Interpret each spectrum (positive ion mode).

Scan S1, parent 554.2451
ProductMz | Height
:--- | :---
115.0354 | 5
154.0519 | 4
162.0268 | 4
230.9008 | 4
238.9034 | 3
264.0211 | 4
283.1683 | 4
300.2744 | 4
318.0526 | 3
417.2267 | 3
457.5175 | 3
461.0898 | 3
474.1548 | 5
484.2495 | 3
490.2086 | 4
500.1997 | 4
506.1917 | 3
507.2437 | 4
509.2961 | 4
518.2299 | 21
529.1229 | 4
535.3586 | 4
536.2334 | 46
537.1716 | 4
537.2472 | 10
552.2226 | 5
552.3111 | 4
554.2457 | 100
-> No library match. Ranked ion formulas (unconfirmed): C27H37N3NaO8+ (62% of fragment height). Mass differences fit H2O to 536.2334. Retention time: 5.2 min.

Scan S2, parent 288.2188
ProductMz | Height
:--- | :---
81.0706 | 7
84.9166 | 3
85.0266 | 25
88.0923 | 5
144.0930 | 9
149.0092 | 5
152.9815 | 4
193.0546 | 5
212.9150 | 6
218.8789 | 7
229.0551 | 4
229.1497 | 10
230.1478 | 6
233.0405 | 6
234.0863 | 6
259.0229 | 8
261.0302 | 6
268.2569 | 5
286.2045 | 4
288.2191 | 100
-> Tentative composition C15H30NO4+. A better scan would help confirm this. Retention time: 5.2 min.

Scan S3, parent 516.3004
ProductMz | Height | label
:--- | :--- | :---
119.0849 | 5 | C9H11+
126.0217 | 41 | C2H8NO3S+
157.1020 | 5 | C12H13+
161.1333 | 5 | C12H17+
171.1172 | 7 | C13H15+
173.1332 | 5 | C13H17+
175.1494 | 8 | C13H19+
199.1484 | 8 | C15H19+
201.1629 | 6 | C15H21+
208.0630 | 5 | C7H14NO4S+
227.1764 | 5 | 
237.1665 | 6 | C15H25S+
325.2491 | 6 | 
335.2404 | 7 | 
337.2544 | 19 | 
338.2587 | 8 | 
353.2493 | 12 | 
355.2656 | 10 | 
460.2548 | 5 | 
462.2695 | 34 | C26H40NO4S+ (3 H2O lost)
463.2790 | 5 | 
478.2673 | 37 | 
480.2781 | 100 | C26H42NO5S+ (2 H2O lost)
481.2834 | 22 | 
482.2706 | 12 | 
496.2751 | 28 | 
497.2764 | 10 | 
498.2886 | 7 | C26H44NO6S+ (H2O lost)
-> Likely taurohyocholic acid, CC(CCC(=O)NCCS(=O)(=O)O)C1CCC2C3C(O)C(O)C4CC(O)CCC4(C)C3CCC12C or a close isomer (C26H45NO7S, [M+H]+). Estimated probability 0.77. Retention time: 5.2 min.
Chance of each structure for C26H45NO7S [M+H]+: taurohyocholic acid, CC(CCC(=O)NCCS(=O)(=O)O)C1CCC2C3C(O)C(O)C4CC(O)CCC4(C)C3CCC12C: 0.18; CC(CCC(=O)NCCS(=O)(=O)O)C1CCC2C3CC(O)C4CC(O)CCC4(C)C3CC(O)C12C: 0.05; CC(CCC(=O)NCCS(=O)(=O)O)C1CCC2C3(O)CCC4CC(O)CCC4(C)C3CC(O)C12C: 0.03; none of these: 0.74

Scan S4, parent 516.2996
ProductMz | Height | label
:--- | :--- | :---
126.0225 | 47 | C2H8NO3S+
147.1181 | 18 | 
159.1159 | 8 | C12H15+
175.1123 | 12 | C12H15O+
199.1469 | 7 | C15H19+
201.1663 | 9 | C12H25S+
253.1954 | 11 | C19H25+
269.1954 | 8 | C16H29OS+
279.2098 | 9 | C21H27+
335.2388 | 14 | 
337.2519 | 25 | C24H33O+
338.2610 | 15 | 
353.2531 | 9 | 
355.2648 | 22 | 
460.2561 | 19 | 
462.2548 | 10 | C22H40NO7S+ (C4H6 lost)
462.2903 | 18 | C23H44NO6S+ (C3H2O lost)
463.2715 | 15 | C23H43O7S+ (C3H3N lost)
478.2639 | 36 | 
479.2692 | 17 | 
480.2756 | 94 | C26H42NO5S+ (2 H2O lost)
481.2673 | 17 | 
482.2830 | 12 | 
496.2012 | 14 | 
496.2708 | 100 | 
497.2705 | 28 | 
498.2836 | 14 | 
514.2891 | 12 | 
-> Ion formula C26H46NO7S+; adduct and structure open. Estimated probability 1.00. Retention time: 5.2 min.

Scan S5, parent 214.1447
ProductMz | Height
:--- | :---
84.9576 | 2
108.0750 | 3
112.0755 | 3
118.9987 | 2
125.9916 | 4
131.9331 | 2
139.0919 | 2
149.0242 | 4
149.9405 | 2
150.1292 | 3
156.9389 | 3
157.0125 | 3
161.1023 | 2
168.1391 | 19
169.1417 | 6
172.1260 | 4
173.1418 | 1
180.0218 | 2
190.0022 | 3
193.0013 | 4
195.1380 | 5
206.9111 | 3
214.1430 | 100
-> Tentative composition C11H20NO3+. Retention time: 5.3 min.

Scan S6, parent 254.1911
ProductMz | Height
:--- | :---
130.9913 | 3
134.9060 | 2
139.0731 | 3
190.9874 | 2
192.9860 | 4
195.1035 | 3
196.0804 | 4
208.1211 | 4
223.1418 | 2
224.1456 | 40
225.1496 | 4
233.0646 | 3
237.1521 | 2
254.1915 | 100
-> Tentative composition C18H24N+. Retention time: 5.4 min.

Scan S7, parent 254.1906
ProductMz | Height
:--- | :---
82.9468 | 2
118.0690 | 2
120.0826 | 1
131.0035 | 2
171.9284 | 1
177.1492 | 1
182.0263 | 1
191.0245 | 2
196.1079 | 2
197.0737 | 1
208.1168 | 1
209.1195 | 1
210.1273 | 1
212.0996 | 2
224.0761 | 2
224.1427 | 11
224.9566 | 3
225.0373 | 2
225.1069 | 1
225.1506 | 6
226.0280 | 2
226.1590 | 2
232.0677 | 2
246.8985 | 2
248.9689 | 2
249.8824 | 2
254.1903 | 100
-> Tentative composition C18H24N+. Retention time: 5.4 min.

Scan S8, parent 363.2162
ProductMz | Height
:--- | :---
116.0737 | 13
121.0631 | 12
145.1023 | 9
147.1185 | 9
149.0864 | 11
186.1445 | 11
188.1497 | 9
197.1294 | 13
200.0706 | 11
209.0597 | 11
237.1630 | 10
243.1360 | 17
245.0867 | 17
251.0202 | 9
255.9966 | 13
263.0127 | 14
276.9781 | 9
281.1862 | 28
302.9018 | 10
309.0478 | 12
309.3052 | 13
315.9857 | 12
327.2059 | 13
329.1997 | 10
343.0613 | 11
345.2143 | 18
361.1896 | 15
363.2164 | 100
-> Tentative composition C21H31O5+. Some main peaks are unassigned, so the spectrum may be mixed. Retention time: 5.5 min.

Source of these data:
Source: Mus musculus
Acquired on: Bruker impact HD (Q-TOF)
Preparation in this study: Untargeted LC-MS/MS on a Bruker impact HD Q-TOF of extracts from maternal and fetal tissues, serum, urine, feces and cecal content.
Sample metadata: material: fetal liver; time: embryonic day 17.5
Data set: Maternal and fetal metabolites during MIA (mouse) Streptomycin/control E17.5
